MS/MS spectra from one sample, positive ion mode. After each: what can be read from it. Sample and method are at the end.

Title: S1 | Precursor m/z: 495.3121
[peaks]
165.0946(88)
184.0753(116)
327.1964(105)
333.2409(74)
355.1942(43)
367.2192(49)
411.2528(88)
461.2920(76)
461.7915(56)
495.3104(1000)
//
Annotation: No formula scored well. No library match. Retention time: 6.4 min.

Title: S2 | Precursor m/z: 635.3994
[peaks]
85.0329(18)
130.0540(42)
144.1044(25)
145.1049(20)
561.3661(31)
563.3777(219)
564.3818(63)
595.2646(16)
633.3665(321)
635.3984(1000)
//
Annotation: Tentative composition C30H60NaO12+. This ion alone may not settle the call. Retention time: 6.0 min.

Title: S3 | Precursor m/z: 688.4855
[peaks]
103.0798(126)
117.0951(114)
131.0744(1000)
132.0777(104)
175.1364(61)
189.1154(158) C12H15NO+•
247.1572(59) C12H23O5+
305.1989(30)
621.4199(472) C32H61O11+
688.4836(44) precursor
//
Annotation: Tentative composition C33H70NO13+. A better scan would help confirm this. (p = 0.89). Retention time: 6.1 min.

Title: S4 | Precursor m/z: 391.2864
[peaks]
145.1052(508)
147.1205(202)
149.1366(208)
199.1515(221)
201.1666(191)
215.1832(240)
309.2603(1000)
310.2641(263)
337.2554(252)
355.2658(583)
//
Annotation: Ion formula C24H39O4+; adduct and structure open. A better scan would help confirm this. Retention time: 5.9 min.

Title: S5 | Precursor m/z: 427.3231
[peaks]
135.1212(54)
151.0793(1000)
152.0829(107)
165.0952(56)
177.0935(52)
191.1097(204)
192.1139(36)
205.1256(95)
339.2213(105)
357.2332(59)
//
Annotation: Likely formula C28H42O3 ([M+H]+, ion C28H43O3+). Some main peaks are unassigned, so the spectrum may be mixed. Retention time: 7.3 min.

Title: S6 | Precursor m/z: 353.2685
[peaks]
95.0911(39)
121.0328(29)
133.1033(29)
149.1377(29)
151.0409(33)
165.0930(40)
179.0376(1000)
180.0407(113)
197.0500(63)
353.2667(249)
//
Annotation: Tentative composition C21H37O4+. A better scan would help confirm this. Some main peaks are unassigned, so the spectrum may be mixed. Retention time: 6.4 min.

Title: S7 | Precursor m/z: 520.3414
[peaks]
86.1017(57)
104.1117(235)
125.0042(73)
184.0770(1000) C12H10NO+
185.0799(64)
258.1131(30)
337.2770(30)
502.3306(37)
520.3412(196) precursor
//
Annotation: Likely formula C26H50NO7P ([M+H]+, ion C26H51NO7P+). Class: Glycerophospholipids. (p = 0.98). Retention time: 6.5 min.

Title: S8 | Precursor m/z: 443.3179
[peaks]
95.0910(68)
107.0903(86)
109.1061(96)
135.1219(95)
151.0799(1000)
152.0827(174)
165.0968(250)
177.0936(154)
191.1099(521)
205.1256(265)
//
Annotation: Tentative composition C28H43O4+. A better scan would help confirm this. Some main peaks are unassigned, so the spectrum may be mixed. Retention time: 7.9 min.

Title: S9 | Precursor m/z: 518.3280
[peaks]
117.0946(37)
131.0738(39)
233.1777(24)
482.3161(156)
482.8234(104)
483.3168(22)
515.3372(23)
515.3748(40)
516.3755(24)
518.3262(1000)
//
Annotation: Tentative composition C26H49NO7P+. A better scan would help confirm this. Retention time: 7.1 min.

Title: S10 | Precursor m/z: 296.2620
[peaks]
81.0751(57)
93.0740(62)
95.0904(66)
107.0881(49)
109.0555(48)
110.0658(258)
250.2540(94) C17H32N+
251.2583(46)
278.2504(1000) C18H32NO+
279.2531(122)
//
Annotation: Tentative composition C18H34NO2+. (p = 0.78). Retention time: 7.1 min.

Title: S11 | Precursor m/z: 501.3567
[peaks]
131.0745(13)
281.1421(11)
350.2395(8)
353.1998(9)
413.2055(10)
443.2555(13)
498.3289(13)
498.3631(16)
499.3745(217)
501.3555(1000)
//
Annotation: Ion formula C29H50NaO5+; adduct and structure open. This ion alone may not settle the call. Retention time: 6.9 min.

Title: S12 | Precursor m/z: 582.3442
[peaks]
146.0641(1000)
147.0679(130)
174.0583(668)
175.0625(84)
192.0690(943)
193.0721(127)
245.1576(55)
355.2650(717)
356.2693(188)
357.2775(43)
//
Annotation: Ion formula C34H48NO7+; adduct and structure open. A better scan would help confirm this. Some main peaks are unassigned, so the spectrum may be mixed. Retention time: 6.3 min.

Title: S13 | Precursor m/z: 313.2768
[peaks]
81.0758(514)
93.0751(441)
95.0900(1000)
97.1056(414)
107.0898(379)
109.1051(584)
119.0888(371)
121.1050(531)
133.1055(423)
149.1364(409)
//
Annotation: Tentative composition C19H37O3+. A better scan would help confirm this. Some main peaks are unassigned, so the spectrum may be mixed. Retention time: 7.7 min.

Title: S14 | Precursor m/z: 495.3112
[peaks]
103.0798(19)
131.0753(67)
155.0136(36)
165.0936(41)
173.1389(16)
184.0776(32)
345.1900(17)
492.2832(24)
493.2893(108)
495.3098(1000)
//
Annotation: Tentative composition C24H48O8P+. A better scan would help confirm this. Retention time: 7.4 min.

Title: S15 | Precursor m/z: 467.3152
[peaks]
151.0794(28)
155.0165(10)
194.1312(9)
233.1424(20)
261.1895(9)
317.2467(193) C19H34NaO2+
318.2507(33)
381.2422(13)
465.3006(86)
467.3149(1000) precursor
//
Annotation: Tentative composition C28H44NaO4+. A better scan would help confirm this. (p = 0.82). Retention time: 7.3 min.

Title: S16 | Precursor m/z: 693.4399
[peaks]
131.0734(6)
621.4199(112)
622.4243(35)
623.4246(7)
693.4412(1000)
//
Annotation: Likely formula C33H66O13 ([M+Na]+, ion C33H66NaO13+). This ion alone may not settle the call. (p = 0.77). Retention time: 6.1 min.

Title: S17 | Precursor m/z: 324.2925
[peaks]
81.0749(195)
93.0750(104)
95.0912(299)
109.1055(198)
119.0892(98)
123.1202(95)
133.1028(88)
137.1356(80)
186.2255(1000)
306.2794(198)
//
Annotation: Ion formula C20H38NO2+; adduct and structure open. Some main peaks are unassigned, so the spectrum may be mixed. Retention time: 7.4 min.

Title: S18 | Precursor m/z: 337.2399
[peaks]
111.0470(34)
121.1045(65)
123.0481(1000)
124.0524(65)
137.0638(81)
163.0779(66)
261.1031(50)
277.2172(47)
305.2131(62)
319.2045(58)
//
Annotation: Tentative composition C20H33O4+. Some main peaks are unassigned, so the spectrum may be mixed. Retention time: 6.9 min.

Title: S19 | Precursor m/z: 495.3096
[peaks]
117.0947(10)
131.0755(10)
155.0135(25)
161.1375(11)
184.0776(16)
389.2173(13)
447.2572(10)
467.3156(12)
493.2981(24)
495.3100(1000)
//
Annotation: Tentative composition C26H43N2O7+. A better scan would help confirm this. Retention time: 7.2 min.

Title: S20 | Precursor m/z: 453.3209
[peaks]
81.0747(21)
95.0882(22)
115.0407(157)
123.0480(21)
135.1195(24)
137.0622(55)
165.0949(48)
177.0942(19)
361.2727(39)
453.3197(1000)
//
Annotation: Ion formula C24H46NaO6+; adduct and structure open. A better scan would help confirm this. Retention time: 6.9 min.

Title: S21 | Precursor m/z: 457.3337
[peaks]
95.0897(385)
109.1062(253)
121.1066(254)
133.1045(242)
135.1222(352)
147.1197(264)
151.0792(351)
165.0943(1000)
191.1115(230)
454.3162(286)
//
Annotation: Tentative composition C29H45O4+. A better scan would help confirm this. Some main peaks are unassigned, so the spectrum may be mixed. Retention time: 7.0 min.

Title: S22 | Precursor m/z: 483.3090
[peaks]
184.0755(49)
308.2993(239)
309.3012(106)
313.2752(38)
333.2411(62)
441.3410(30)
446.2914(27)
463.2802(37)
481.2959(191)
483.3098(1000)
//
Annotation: Tentative composition C28H44NaO5+. This ion alone may not settle the call. Retention time: 6.7 min.

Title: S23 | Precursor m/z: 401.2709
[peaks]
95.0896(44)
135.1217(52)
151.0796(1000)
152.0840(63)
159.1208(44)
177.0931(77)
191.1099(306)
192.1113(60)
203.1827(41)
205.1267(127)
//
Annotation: Tentative composition C25H37O4+. A better scan would help confirm this. Some main peaks are unassigned, so the spectrum may be mixed. Retention time: 7.2 min.

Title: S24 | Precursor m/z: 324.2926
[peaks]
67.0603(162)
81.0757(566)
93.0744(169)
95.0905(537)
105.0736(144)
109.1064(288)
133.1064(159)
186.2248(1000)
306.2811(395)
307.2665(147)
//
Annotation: Ion formula C20H38NO2+; adduct and structure open. Some main peaks are unassigned, so the spectrum may be mixed. Retention time: 7.4 min.

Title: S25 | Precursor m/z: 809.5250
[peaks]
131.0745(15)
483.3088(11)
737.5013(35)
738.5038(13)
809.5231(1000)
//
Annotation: Tentative composition C39H78NaO15+. This ion alone may not settle the call. Retention time: 6.7 min.

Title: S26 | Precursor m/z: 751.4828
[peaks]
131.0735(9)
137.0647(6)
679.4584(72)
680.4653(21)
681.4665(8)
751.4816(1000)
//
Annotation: Tentative composition C36H72NaO14+. This ion alone may not settle the call. Retention time: 6.3 min.

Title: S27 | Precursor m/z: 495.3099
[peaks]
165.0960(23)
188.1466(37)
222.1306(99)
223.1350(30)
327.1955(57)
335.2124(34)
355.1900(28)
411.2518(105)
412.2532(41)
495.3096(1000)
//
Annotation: No formula scored well. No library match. Retention time: 6.5 min.

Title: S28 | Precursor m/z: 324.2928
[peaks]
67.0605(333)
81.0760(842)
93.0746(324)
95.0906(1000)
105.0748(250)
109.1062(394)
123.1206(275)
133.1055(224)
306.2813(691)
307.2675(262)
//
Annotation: Ion formula C20H38NO2+; adduct and structure open. A better scan would help confirm this. Some main peaks are unassigned, so the spectrum may be mixed. Retention time: 7.3 min.

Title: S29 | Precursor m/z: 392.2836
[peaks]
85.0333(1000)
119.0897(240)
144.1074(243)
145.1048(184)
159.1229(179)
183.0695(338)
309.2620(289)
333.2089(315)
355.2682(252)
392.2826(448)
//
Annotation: Tentative composition C23H38NO4+. Some main peaks are unassigned, so the spectrum may be mixed. Retention time: 6.0 min.

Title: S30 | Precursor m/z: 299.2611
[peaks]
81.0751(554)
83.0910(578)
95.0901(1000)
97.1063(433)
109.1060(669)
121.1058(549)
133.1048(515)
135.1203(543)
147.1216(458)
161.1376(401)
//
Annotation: Ion formula C18H35O3+; adduct and structure open. A better scan would help confirm this. Some main peaks are unassigned, so the spectrum may be mixed. Retention time: 6.8 min.

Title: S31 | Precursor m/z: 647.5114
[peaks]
109.1058(62)
135.1217(55)
243.2135(63) C18H27+
261.2236(241) C18H29O+
262.2272(56)
279.2343(1000) C18H31O2+
280.2380(271)
297.2448(255) C18H33O3+
298.2479(57)
357.2789(55)
//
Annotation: Tentative composition C36H71O9+. (p = 0.57). Retention time: 6.3 min.

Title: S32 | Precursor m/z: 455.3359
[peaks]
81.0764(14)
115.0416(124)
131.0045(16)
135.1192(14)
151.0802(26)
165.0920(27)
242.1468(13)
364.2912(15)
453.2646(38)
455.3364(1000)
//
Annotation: Tentative composition C24H48NaO6+. Retention time: 7.3 min.

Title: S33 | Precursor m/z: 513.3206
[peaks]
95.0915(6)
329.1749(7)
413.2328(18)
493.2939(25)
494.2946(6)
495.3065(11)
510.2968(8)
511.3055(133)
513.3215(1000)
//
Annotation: Ranked ion formulas (unconfirmed): C26H45N2O8+, score 0.47. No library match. Retention time: 6.4 min.

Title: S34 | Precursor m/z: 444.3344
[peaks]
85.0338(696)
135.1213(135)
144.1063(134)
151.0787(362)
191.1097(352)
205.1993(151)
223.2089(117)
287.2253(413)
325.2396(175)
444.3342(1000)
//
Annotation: Tentative composition C24H46NO6+. Some main peaks are unassigned, so the spectrum may be mixed. Retention time: 6.0 min.

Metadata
Species: Mus musculus
Instrument: impact
Time: day 7 post-infection
Health: healthy
Latitude and longitude as deposited: 32.84 N, 117.26 W
Extract: 50% methanol
Infection phase: post
Material: feces
Method: LC-MS C18 positive ESI, maXis Impact
Treatment: uninfected control
